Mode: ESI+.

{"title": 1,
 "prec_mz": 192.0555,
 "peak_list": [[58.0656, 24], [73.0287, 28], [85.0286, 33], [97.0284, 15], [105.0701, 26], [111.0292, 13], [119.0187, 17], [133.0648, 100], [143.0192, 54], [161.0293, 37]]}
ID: Fragments with one fitting formula: 85.0286 C4H5O2+, 73.0287 C3H5O2+, 58.0656 C3H8N+. No formula scored well. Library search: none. RT 0.3 min.

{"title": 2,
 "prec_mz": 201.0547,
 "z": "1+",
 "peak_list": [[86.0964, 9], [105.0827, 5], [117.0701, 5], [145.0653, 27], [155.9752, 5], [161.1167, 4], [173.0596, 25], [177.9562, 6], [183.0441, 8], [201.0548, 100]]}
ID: Precursor loses H2O to 183.0441, CO to 173.0596. No formula scored well. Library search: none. RT 0.5 min.

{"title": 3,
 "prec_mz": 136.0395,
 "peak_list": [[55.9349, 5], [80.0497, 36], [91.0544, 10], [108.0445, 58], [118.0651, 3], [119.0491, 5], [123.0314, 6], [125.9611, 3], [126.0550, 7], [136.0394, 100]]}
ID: [M+H-H2O]+ of C7H7NO3, probably 5-Aminosalicylic acid, Nc1ccc(O)c(C(=O)O)c1. Likely class: Benzene and substituted derivatives. Confidence 0.88. RT 0.7 min.
Chance of each structure for C7H7NO3 [M+H-H2O]+: 5-Aminosalicylic acid, Nc1ccc(O)c(C(=O)O)c1 0.88 | other 0.12
Fragment ions: 136.0394: C7H6NO2+ (precursor) | 123.0314: C6H5NO2+• | 108.0445: C6H6NO+ | 80.0497: C5H6N+

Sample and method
Source given for the study: environmental samples
Acquired on: Q Exactive
Method: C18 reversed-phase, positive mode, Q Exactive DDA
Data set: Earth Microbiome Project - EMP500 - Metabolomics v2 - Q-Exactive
